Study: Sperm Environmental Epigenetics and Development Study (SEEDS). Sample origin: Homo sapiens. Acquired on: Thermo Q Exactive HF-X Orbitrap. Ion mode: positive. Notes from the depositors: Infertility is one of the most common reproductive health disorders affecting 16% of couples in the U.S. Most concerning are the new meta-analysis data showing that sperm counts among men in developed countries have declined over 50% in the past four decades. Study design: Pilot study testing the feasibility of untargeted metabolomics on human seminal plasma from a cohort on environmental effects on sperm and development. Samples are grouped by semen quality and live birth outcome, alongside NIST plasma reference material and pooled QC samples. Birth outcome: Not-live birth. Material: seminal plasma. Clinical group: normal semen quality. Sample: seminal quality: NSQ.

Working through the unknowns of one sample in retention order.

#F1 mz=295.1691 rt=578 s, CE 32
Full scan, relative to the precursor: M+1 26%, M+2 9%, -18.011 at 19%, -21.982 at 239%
{moz = 85.0647 | intensity = 7 | ann = C5H9O+; moz = 190.8729 | intensity = 4; moz = 193.1013 | intensity = 5 | ann = C15H13+; moz = 195.1151 | intensity = 4; moz = 197.0956 | intensity = 5 | ann = C14H13O+ (loss of C6H10O); moz = 199.1122 | intensity = 5 | ann = C14H15O+ (loss of C6H8O); moz = 208.8814 | intensity = 6; moz = 211.1117 | intensity = 8 | ann = C15H15O+ (loss of C5H8O); moz = 219.1176 | intensity = 5 | ann = C17H15+ (loss of C3H8O2); moz = 235.1532 | intensity = 6; moz = 236.8769 | intensity = 6; moz = 237.1277 | intensity = 19 | ann = C17H17O+ (loss of C3H6O); moz = 250.8963 | intensity = 5; moz = 253.1619 | intensity = 5; moz = 259.1471 | intensity = 8; moz = 267.1754 | intensity = 4 | ann = C19H23O+ (loss of CO); moz = 277.1582 | intensity = 26 | ann = C20H21O+ (loss of H2O); moz = 295.1698 | intensity = 100 | ann = C20H23O2+ precursor}
ID: Best ion formula, uncertain: C20H23O2+.

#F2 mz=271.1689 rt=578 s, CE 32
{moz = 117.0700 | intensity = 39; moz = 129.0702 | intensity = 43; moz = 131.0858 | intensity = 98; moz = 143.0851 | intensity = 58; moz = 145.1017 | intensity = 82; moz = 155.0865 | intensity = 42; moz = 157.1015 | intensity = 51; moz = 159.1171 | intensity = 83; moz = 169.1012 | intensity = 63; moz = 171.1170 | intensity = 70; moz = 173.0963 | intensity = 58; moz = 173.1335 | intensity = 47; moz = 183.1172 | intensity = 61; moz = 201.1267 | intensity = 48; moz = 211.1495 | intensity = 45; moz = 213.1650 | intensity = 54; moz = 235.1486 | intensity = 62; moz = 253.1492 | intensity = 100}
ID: Neutral losses: 2 H2O to 235.1486. Fragments with one fitting formula: 171.1170 C13H15+, 169.1012 C13H13+, 159.1171 C12H15+, 157.1015 C12H13+, 145.1017 C11H13+, 143.0851 C11H11+, 131.0858 C10H11+, 129.0702 C10H9+, 117.0700 C9H9+. No formula scored well. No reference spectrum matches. The spectrum may be mixed.

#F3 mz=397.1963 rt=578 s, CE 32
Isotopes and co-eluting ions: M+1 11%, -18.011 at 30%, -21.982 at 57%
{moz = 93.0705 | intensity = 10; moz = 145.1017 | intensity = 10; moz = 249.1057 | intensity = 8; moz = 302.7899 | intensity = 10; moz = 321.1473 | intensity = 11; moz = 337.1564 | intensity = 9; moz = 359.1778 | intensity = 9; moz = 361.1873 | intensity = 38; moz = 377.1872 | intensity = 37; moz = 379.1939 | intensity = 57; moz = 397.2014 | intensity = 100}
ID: Fragments with one fitting formula: 145.1017 C11H13+, 93.0705 C7H9+. No formula scored well. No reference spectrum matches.

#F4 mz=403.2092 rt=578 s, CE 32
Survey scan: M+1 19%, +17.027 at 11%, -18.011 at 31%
{moz = 55.9347 | intensity = 3; moz = 72.9370 | intensity = 4; moz = 166.9782 | intensity = 3; moz = 199.0026 | intensity = 2; moz = 277.0522 | intensity = 10; moz = 295.0625 | intensity = 5; moz = 301.1406 | intensity = 27 | ann = C16H22NaO4+; moz = 315.0656 | intensity = 8; moz = 331.0983 | intensity = 5; moz = 333.0760 | intensity = 15; moz = 339.1949 | intensity = 3; moz = 351.0923 | intensity = 6; moz = 367.1913 | intensity = 3; moz = 371.1827 | intensity = 100 | ann = C20H28NaO5+ (loss of CH4O); moz = 385.1082 | intensity = 10; moz = 385.2051 | intensity = 3; moz = 389.1770 | intensity = 4; moz = 403.2131 | intensity = 11 | ann = C21H32NaO6+ precursor}
ID: Likely formula C21H32O6 ([M+Na]+, ion C21H32NaO6+).

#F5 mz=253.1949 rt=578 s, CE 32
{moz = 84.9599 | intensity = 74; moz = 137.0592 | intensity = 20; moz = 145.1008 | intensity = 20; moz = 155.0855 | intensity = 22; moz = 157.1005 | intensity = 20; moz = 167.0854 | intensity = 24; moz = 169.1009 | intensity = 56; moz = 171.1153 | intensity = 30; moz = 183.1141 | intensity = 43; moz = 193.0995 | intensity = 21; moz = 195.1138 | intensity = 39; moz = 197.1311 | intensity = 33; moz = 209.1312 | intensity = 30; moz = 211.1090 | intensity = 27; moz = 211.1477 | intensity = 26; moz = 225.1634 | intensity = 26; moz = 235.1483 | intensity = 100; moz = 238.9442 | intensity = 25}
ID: The ion is C19H25+. This ion alone may not settle the call. The spectrum may be mixed.

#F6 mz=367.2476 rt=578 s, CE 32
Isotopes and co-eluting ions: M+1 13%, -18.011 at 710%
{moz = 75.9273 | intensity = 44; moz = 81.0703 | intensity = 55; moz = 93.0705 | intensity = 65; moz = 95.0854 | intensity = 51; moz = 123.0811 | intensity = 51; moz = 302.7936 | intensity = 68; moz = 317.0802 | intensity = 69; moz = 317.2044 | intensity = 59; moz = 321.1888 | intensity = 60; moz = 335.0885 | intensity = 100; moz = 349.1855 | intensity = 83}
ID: Best ion formula, uncertain: C21H35O5+. This ion alone may not settle the call.

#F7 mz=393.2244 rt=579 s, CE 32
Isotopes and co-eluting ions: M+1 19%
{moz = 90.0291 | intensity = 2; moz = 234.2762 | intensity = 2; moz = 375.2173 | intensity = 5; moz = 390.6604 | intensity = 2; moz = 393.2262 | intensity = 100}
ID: Best ion formula, uncertain: C20H34NaO6+.

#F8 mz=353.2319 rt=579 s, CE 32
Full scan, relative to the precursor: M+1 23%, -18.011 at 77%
{moz = 81.0701 | intensity = 37 | ann = C6H9+; moz = 85.0646 | intensity = 28 | ann = C5H9O+; moz = 95.0862 | intensity = 31 | ann = C7H11+; moz = 107.0849 | intensity = 20 | ann = C8H11+; moz = 119.0849 | intensity = 28 | ann = C9H11+; moz = 119.9678 | intensity = 20; moz = 121.1020 | intensity = 21 | ann = C9H13+; moz = 131.0848 | intensity = 29 | ann = C10H11+; moz = 133.1018 | intensity = 20 | ann = C10H13+; moz = 145.1016 | intensity = 25 | ann = C11H13+; moz = 148.8429 | intensity = 19; moz = 159.1161 | intensity = 25 | ann = C12H15+; moz = 171.1170 | intensity = 19 | ann = C13H15+; moz = 273.1855 | intensity = 29 | ann = C18H25O2+ (loss of C2H8O3); moz = 289.2137 | intensity = 27; moz = 299.2012 | intensity = 76 | ann = C20H27O2+ (loss of 3 H2O); moz = 317.2097 | intensity = 100; moz = 335.2228 | intensity = 35 | ann = C20H31O4+ (loss of H2O)}
ID: The ion is C20H33O5+.
Possible structures for C20H32O5 [M+H]+ (probability): 0.14 15-keto Prostaglandin E1, CCCCCC(=O)C=CC1C(O)CC(=O)C1CCCCCCC(=O)O | 0.08 20-hydroxy prostaglandin A1, O=C(O)CCCCCCC1C(=O)C=CC1C=CC(O)CCCCCO | 0.78 not listed

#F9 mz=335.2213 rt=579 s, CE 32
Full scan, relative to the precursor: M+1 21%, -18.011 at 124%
{moz = 85.0644 | intensity = 14 | ann = C5H9O+; moz = 93.0698 | intensity = 11 | ann = C7H9+; moz = 95.0858 | intensity = 22 | ann = C7H11+; moz = 105.0697 | intensity = 13 | ann = C8H9+; moz = 107.0862 | intensity = 18 | ann = C8H11+; moz = 121.1011 | intensity = 10 | ann = C9H13+; moz = 125.0358 | intensity = 10; moz = 131.0859 | intensity = 15 | ann = C10H11+; moz = 143.0845 | intensity = 22; moz = 145.1011 | intensity = 22 | ann = C11H13+; moz = 159.1179 | intensity = 18 | ann = C12H15+; moz = 201.1265 | intensity = 15 | ann = C14H17O+; moz = 233.0496 | intensity = 11; moz = 241.1683 | intensity = 11; moz = 281.1888 | intensity = 20; moz = 299.2005 | intensity = 100 | ann = C20H27O2+ (loss of 2 H2O); moz = 317.2117 | intensity = 92 | ann = C20H29O3+ (loss of H2O); moz = 335.2198 | intensity = 49 | ann = C20H31O4+ precursor}
ID: Tentatively bicyclo-PGE2, CCCCC1C(=O)CCC2C(CC=CCCCC(=O)O)C(=O)CC12 or a related isomer (C20H30O4, [M+H]+).
Possible structures (probability): 0.47 bicyclo-PGE2, CCCCC1C(=O)CCC2C(CC=CCCCC(=O)O)C(=O)CC12 as [M+H]+ | 0.11 CCC=CCC(O)C=CC1C(O)CC(=O)C1CCCCCCC(=O)O as [M+H-H2O]+ | 0.42 not listed

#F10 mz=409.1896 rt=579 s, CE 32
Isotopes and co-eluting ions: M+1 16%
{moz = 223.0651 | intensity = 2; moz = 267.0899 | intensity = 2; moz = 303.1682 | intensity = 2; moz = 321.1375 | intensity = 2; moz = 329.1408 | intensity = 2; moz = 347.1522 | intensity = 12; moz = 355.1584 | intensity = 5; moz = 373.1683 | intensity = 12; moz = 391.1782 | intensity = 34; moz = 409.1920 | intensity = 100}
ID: Likely metal adduct ion.

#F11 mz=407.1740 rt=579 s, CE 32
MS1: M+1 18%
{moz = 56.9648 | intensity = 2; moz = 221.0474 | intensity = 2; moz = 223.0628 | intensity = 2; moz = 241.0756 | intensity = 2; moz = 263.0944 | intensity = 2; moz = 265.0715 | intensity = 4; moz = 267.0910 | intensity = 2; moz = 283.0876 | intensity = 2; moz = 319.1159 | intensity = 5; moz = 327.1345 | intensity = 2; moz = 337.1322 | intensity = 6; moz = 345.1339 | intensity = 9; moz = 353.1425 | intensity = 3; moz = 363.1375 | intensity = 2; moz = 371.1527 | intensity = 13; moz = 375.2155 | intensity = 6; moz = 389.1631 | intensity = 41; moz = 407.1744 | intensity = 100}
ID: Neutral losses: H2O to 389.1631, 2 H2O to 371.1527. No formula scored well. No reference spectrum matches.

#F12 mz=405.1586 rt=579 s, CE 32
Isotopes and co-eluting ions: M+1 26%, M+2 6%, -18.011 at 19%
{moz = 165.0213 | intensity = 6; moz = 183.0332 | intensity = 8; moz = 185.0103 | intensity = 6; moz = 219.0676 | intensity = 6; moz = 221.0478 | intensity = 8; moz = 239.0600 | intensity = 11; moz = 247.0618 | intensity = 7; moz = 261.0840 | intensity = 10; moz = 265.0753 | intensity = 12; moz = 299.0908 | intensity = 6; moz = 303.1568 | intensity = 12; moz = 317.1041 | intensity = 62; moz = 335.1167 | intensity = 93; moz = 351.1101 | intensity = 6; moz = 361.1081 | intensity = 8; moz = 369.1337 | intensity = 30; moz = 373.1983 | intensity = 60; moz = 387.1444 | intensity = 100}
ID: Likely iron adduct ion: FeC14H36NO6Cl+. A better scan would help confirm this.

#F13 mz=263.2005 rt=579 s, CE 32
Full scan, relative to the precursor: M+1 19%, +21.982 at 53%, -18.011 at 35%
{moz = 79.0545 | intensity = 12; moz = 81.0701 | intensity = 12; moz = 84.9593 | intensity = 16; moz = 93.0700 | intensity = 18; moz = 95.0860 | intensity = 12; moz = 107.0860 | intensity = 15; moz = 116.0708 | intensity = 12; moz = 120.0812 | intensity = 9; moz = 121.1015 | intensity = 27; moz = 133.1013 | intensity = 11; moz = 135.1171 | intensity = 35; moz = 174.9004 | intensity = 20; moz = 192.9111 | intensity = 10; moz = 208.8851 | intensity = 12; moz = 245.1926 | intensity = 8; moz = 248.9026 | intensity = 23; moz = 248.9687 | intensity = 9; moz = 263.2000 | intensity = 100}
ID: Fragments with one fitting formula: 135.1171 C10H15+, 133.1013 C10H13+, 121.1015 C9H13+, 107.0860 C8H11+, 95.0860 C7H11+, 93.0700 C7H9+, 81.0701 C6H9+, 79.0545 C6H7+. No formula scored well. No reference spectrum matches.

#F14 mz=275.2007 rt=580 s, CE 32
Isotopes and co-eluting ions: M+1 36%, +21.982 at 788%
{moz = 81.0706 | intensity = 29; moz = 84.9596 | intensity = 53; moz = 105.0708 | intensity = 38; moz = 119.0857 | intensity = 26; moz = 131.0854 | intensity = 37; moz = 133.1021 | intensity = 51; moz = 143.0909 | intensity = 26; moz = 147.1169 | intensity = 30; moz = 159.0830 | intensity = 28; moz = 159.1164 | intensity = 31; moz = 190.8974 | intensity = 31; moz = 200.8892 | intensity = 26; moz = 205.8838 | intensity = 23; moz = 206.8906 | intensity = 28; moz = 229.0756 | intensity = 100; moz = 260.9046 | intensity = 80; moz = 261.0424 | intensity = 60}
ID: The ion is C18H27O2+. A better scan would help confirm this.

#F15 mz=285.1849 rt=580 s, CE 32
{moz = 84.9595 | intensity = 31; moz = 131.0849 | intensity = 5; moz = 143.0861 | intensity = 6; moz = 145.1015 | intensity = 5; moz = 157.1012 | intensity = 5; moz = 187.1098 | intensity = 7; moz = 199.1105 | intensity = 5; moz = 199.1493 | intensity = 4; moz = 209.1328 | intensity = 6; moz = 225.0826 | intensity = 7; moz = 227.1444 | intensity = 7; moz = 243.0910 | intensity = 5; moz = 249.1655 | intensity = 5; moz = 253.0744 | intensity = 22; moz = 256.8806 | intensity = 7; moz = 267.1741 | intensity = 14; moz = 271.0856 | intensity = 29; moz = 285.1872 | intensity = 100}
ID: Neutral losses: H2O to 267.1741. Fragments with one fitting formula: 157.1012 C12H13+, 145.1015 C11H13+, 143.0861 C11H11+. No formula scored well. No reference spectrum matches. The spectrum may be mixed.

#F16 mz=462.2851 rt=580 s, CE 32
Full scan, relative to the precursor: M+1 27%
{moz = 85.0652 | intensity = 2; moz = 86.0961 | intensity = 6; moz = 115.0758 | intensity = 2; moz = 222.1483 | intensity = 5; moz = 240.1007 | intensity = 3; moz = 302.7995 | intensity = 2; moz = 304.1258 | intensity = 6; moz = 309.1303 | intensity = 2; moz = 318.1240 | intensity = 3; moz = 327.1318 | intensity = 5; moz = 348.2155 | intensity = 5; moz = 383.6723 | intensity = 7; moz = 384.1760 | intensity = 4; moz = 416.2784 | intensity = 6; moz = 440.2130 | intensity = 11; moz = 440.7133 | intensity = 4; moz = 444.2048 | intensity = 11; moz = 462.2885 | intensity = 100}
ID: Fragments with one fitting formula: 115.0758 C6H11O2+, 86.0961 C5H12N+, 85.0652 C5H9O+. No formula scored well. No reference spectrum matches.

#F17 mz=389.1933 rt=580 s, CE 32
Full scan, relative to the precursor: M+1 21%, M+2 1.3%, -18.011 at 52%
{moz = 301.1401 | intensity = 1 | ann = C16H22NaO4+ (loss of C4H8O2); moz = 371.1830 | intensity = 6 | ann = C20H28NaO5+ (loss of H2O); moz = 389.1935 | intensity = 100 | ann = C20H30NaO6+ precursor}
ID: Likely formula C20H30O6 ([M+Na]+, ion C20H30NaO6+).

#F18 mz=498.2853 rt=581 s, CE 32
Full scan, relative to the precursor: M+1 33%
{moz = 81.0697 | intensity = 1 | ann = C6H9+; moz = 107.0493 | intensity = 3 | ann = C7H7O+; moz = 119.0494 | intensity = 1 | ann = C8H7O+; moz = 121.0655 | intensity = 3 | ann = C8H9O+; moz = 123.0443 | intensity = 3 | ann = C7H7O2+; moz = 129.0699 | intensity = 1 | ann = C10H9+; moz = 131.0859 | intensity = 1 | ann = C10H11+; moz = 147.0447 | intensity = 2 | ann = C9H7O2+; moz = 165.0537 | intensity = 1; moz = 218.1549 | intensity = 4 | ann = C14H20NO+; moz = 248.1649 | intensity = 2 | ann = C15H22NO2+; moz = 333.2310 | intensity = 1 | ann = C20H31NO3+•; moz = 334.2377 | intensity = 3 | ann = C20H32NO3+; moz = 382.2031 | intensity = 1; moz = 434.2681 | intensity = 1 | ann = C28H36NO3+ (loss of CH2O2 + H2O); moz = 452.2789 | intensity = 9 | ann = C28H38NO4+ (loss of CH2O2); moz = 480.2711 | intensity = 2; moz = 498.2854 | intensity = 100 | ann = C29H40NO6+ precursor}
ID: Likely formula C29H39NO6 ([M+H]+, ion C29H40NO6+).

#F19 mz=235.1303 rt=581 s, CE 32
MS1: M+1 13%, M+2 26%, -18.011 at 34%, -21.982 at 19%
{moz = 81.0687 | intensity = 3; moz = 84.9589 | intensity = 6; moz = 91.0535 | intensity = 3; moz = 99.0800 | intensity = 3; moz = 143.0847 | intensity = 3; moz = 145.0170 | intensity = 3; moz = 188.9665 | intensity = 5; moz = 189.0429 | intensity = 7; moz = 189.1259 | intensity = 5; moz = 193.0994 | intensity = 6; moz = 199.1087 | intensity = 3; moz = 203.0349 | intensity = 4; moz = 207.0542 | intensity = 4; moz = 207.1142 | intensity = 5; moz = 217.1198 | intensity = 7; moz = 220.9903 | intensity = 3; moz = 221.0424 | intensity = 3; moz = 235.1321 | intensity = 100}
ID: Best ion formula, uncertain: C12H20NaO3+.

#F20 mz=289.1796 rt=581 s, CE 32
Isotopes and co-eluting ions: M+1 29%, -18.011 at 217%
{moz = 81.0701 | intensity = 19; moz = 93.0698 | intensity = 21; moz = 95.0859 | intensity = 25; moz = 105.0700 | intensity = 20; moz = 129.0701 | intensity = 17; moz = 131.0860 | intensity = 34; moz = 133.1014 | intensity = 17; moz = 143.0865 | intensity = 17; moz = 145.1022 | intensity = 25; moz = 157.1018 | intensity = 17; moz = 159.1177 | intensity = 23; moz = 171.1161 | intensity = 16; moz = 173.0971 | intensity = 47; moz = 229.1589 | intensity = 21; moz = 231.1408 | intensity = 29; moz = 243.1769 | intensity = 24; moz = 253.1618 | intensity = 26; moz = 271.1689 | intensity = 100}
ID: Neutral losses: H2O to 271.1689, C2H4O2 to 229.1589. Fragments with one fitting formula: 157.1018 C12H13+, 133.1014 C10H13+, 131.0860 C10H11+, 129.0701 C10H9+, 105.0700 C8H9+, 95.0859 C7H11+, 93.0698 C7H9+, 81.0701 C6H9+. No formula scored well. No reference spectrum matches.

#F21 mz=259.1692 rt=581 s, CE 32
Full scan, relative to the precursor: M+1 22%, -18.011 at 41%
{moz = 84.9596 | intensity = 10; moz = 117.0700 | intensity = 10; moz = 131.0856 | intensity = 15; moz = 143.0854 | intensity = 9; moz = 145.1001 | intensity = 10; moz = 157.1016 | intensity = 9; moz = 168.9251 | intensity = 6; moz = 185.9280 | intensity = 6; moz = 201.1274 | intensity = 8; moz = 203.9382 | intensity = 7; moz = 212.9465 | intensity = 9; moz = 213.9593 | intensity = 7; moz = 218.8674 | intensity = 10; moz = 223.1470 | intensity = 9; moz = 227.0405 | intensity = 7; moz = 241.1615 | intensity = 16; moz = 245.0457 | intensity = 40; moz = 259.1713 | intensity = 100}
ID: Fragments with one fitting formula: 157.1016 C12H13+, 143.0854 C11H11+, 131.0856 C10H11+, 117.0700 C9H9+. No formula scored well. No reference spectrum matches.

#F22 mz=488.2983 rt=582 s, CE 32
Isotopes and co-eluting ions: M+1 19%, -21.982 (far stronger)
{moz = 122.0648 | intensity = 1; moz = 139.0736 | intensity = 1; moz = 165.0886 | intensity = 2 | ann = C8H14NaO2+; moz = 302.2099 | intensity = 1 | ann = C17H29NNaO2+; moz = 314.2086 | intensity = 2 | ann = C18H29NNaO2+; moz = 328.2242 | intensity = 1; moz = 341.2104 | intensity = 5; moz = 356.2163 | intensity = 1; moz = 359.2195 | intensity = 12 | ann = C20H32NaO4+; moz = 372.2175 | intensity = 1; moz = 374.2308 | intensity = 2 | ann = C20H33NNaO4+; moz = 404.3154 | intensity = 4 | ann = C25H42NO3+ (loss of CHNaO3); moz = 426.2974 | intensity = 25 | ann = C25H41NNaO3+ (loss of CH2O3); moz = 444.1643 | intensity = 1; moz = 444.3081 | intensity = 27 | ann = C25H43NNaO4+ (loss of CO2); moz = 444.4511 | intensity = 1; moz = 470.2844 | intensity = 3; moz = 488.2982 | intensity = 100 | ann = C26H43NNaO6+ precursor}
ID: Likely formula C26H43NO6 ([M+Na]+, ion C26H43NNaO6+).

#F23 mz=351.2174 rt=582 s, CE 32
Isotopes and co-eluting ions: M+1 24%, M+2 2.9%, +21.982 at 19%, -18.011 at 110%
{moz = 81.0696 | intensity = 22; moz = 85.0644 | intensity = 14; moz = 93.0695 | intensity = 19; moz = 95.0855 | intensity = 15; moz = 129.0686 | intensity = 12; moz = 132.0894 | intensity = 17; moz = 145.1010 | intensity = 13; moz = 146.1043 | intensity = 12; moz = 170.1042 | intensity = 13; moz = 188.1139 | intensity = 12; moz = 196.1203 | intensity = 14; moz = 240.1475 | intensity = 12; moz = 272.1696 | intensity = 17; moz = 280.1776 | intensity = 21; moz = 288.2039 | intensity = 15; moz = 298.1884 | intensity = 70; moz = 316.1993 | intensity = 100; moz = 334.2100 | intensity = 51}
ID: The ion is C20H31O5+. A better scan would help confirm this. Some main peaks are unassigned, so the spectrum may be mixed.

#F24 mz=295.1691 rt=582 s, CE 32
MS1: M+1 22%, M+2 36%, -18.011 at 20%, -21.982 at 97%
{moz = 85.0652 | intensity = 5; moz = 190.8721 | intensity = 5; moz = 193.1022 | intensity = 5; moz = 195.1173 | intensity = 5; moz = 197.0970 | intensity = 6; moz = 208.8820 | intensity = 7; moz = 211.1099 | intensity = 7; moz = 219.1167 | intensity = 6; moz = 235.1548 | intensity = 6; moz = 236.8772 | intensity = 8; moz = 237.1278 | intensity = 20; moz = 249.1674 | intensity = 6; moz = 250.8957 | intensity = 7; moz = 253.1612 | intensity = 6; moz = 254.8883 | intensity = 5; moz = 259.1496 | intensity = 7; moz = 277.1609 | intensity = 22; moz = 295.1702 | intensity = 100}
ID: Best ion formula, uncertain: C20H23O2+.

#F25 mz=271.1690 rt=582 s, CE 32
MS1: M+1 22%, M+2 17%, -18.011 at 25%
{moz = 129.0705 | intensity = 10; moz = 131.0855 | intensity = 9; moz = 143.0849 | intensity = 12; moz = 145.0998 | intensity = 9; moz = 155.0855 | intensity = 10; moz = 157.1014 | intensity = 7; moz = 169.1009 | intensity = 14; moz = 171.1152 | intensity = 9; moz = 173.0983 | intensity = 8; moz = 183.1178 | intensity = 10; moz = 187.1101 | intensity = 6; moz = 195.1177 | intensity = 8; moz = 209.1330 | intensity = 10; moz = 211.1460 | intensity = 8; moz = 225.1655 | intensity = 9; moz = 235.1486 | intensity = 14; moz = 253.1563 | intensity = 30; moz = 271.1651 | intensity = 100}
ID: Neutral losses: 2 H2O to 235.1486. Fragments with one fitting formula: 169.1009 C13H13+, 157.1014 C12H13+, 155.0855 C12H11+, 131.0855 C10H11+, 129.0705 C10H9+. No formula scored well. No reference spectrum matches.
